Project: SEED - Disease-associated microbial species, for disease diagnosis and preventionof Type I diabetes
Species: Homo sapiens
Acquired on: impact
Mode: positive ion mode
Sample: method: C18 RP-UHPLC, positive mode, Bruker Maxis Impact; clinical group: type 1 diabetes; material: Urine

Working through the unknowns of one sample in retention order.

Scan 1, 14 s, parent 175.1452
67.0548,118[C5H7+] 68.0597,32 82.0658,31 84.0808,999[C5H10N+ loss of C3H9NO2] 85.0835,67 98.9868,30 114.0664,40 130.0887,69 130.1240,182[C7H16NO+ loss of CH3NO] 156.9761,51
Best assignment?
Tentative composition C8H19N2O2+. The call may need more than this one scan. Estimated probability 0.76.

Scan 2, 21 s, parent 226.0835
70.0651,268[C4H8N+] 84.0824,31 95.0240,119[C4H3N2O+] 96.0810,52[C6H10N+] 100.0760,999[C5H10NO+] 101.0789,68 112.0511,954[C4H6N3O+] 114.0663,830[C4H8N3O+] 114.0914,37 115.0686,58 116.0708,31 124.0506,40 124.0764,46[C7H10NO+] 132.0650,54[C5H10NO3+ loss of C4H2N2O] 142.0870,831[C7H12NO2+ loss of C2N2O2] 147.0568,56[C8H7N2O+ loss of CH5NO3] 169.1349,288 170.0811,39 170.1372,33 190.0628,45
What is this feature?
Tentative composition C9H12N3O4+. Estimated probability 0.63.

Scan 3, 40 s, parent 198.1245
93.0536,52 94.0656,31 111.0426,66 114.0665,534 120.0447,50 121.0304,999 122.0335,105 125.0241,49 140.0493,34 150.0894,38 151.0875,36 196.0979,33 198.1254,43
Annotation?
Tentative composition C9H16N3O2+. Some main peaks are unassigned, so the spectrum may be mixed.

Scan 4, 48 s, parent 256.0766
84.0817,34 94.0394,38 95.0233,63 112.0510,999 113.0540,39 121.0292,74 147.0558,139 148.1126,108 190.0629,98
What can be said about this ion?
Formula candidates: C10H14N3O3S+ (score 0.64, explains 56%). Under C10H14N3O3S+: fragments: 147.0558 C8H7N2O+, 121.0292 C7H5O2+, 112.0510 C4H6N3O+, 95.0233 C4H3N2O+.

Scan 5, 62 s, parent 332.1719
84.0434,114 85.0287,91[C4H5O2+] 86.0960,150 105.0332,243[C7H5O+] 111.0447,223[C6H7O2+] 129.0553,267[C6H9O3+] 130.0522,55 141.0131,370 144.1044,60 149.0602,999[C9H9O2+] 150.0626,71 153.0554,45[C8H9O3+] 154.0862,47[C8H12NO2+] 159.0348,107 169.0081,165 177.0421,39 196.0322,57 197.1289,169 201.0355,61 206.0129,50 213.0755,437[C10H13O5+] 214.0826,46 224.0264,72 227.0263,39 242.0368,71 245.0332,189 263.0463,156 332.1721,303[C15H26NO7+ (precursor)]
Identity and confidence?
Tentative composition C15H26NO7+. The call may need more than this one scan. Estimated probability 0.59.

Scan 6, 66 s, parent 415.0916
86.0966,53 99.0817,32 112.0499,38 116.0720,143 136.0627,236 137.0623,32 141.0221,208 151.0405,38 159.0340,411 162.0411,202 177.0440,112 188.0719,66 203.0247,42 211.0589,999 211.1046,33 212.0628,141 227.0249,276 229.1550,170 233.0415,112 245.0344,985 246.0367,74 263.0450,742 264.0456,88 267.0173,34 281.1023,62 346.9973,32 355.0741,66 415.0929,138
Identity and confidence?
Formula candidates: C19H19N4O3S2+ (score 0.27, explains 88%). By mass alone: 86.0966 C5H12N+.

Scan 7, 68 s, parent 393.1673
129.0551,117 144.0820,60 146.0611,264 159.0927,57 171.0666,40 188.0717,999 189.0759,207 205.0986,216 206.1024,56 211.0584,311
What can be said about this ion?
By mass alone: 159.0927 C10H11N2+, 144.0820 C10H10N+, 129.0551 C6H9O3+.

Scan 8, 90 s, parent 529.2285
91.0545,37 129.0666,108[C5H9N2O2+] 130.0505,900[C5H8NO3+] 131.0537,58 136.0762,117[C8H10NO+] 147.0773,179[C5H11N2O3+] 247.1086,68[C13H15N2O3+] 248.0931,122[C13H14NO4+] 265.1190,999[C13H17N2O4+] 266.1224,140 287.1018,325[C12H17NO7+•] 288.1050,49
Which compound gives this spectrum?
Tentative composition C26H33N4O8+. Estimated probability 0.80.

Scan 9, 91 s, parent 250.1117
79.0520,44 81.0702,203[C6H9+] 84.0446,249 91.0544,143[C7H7+] 92.0579,50 105.0458,33 109.0651,836[C7H9O+] 110.0691,89 111.0438,79[C6H7O2+] 119.0504,76[C8H7O+] 119.0675,79 122.0249,42 127.0768,153 130.0503,311 134.0599,77 137.0600,999[C8H9O2+] 138.0649,108 143.0691,33 144.0813,93 146.0617,82 147.0645,177 155.0700,153[C8H11O3+ loss of C2H9NOS] 173.0821,65[C8H13O4+ loss of C2H7NS] 188.0716,36 189.0749,84
Best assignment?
Tentative composition C10H20NO4S+. Estimated probability 0.74.

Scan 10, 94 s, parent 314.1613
79.0560,97 81.0699,83[C6H9+] 85.0285,999[C4H5O2+] 86.0331,62 103.0390,56[C4H7O3+] 105.0358,75 107.0488,369[C7H7O+] 109.0652,165[C7H9O+] 125.0593,78[C7H9O2+] 127.0760,57[C7H11O2+] 130.0497,62[C5H8NO3+] 135.0456,191 137.0613,340 140.0173,167 144.1022,220[C7H14NO2+] 149.0598,238[C9H9O2+] 153.0542,83[C8H9O3+] 155.0700,49[C8H11O3+] 166.0340,116 169.1362,49 208.0436,130 209.0819,253[C11H13O4+] 211.0958,71 237.0760,71[C12H13O5+ loss of C3H11NO] 252.1637,61 255.0881,95[C12H15O6+ loss of C3H9N] 257.1001,49 314.1625,148[C15H24NO6+ (precursor)]
Which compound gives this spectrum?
Likely formula C15H23NO6 ([M+H]+, ion C15H24NO6+). Estimated probability 0.80.

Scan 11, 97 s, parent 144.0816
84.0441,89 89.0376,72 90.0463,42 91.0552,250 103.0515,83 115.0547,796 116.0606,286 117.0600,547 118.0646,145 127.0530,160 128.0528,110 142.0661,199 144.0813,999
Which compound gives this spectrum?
Tentative composition C10H10N+. May be an in-source fragment.

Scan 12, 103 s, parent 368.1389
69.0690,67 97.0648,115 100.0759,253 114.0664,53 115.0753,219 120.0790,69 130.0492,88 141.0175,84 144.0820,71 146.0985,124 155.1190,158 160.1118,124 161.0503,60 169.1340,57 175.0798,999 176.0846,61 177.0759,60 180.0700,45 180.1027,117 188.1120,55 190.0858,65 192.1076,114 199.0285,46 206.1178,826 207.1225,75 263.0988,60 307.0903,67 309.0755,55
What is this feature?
By mass alone: 160.1118 C11H14N+, 155.1190 C8H15N2O+, 144.0820 C10H10N+, 114.0664 C4H8N3O+.

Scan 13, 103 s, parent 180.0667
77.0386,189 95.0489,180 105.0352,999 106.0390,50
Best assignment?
Ion formula C9H10NO3+; adduct and structure open. This scan alone may not settle the call. Some main peaks are unassigned, so the spectrum may be mixed.

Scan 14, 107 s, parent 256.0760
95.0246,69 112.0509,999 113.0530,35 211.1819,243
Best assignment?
Formula candidates: C10H14N3O3S+ (score 0.37, explains 50%). By mass alone: 112.0509 C4H6N3O+, 95.0246 C4H3N2O+.

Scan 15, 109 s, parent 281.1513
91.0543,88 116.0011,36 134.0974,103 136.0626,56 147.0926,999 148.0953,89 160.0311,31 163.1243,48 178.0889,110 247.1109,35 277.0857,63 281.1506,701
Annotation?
Formula candidates: C14H21N2O4+ (score 0.35, explains 51%). By mass alone: 147.0926 C9H11N2+, 134.0974 C9H12N+, 91.0543 C7H7+.

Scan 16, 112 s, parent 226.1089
69.0703,46[C5H9+] 84.0445,398[C4H6NO+] 114.0670,999 115.0675,48 130.0512,465[C5H8NO3+ loss of C6H8O] 137.1085,50 142.0197,59 149.0249,46 151.0412,57 160.0315,65 174.9895,57 208.1471,71
What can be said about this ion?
Tentative composition C11H16NO4+. The call may need more than this one scan. Estimated probability 0.78.
Possible structures for C11H17NO5 [M+H-H2O]+ (probability): 0.13 2-(hex-2-enoylamino)pentanedioic acid, CCCC=CC(=O)NC(CCC(=O)O)C(=O)O (in silico); 0.87 something else

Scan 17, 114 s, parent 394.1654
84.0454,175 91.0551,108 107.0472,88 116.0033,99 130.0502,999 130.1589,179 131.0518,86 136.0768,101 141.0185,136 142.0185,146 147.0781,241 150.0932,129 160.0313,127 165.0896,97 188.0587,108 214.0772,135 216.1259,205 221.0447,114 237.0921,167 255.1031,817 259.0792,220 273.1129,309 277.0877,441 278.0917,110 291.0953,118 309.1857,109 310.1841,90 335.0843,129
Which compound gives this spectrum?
By mass alone: 136.0768 C8H10NO+, 130.1589 C8H20N+, 130.0502 C5H8NO3+, 91.0551 C7H7+, 84.0454 C4H6NO+.

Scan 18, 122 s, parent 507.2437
130.0505,173[C5H8NO3+] 147.0774,38 169.0595,34 243.1357,68 248.0911,65 265.1175,999[C11H18N2NaO4+] 266.1208,150
Which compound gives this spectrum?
Tentative composition C22H36N4NaO8+. Estimated probability 0.80.

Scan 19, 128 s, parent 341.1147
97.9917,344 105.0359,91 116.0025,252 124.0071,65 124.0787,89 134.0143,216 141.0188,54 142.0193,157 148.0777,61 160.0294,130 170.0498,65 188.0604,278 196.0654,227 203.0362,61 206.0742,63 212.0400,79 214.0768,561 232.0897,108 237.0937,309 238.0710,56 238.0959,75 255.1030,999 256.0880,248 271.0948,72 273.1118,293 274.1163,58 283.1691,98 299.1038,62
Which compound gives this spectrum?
Reads as metal adduct ion. Estimated probability 0.54.
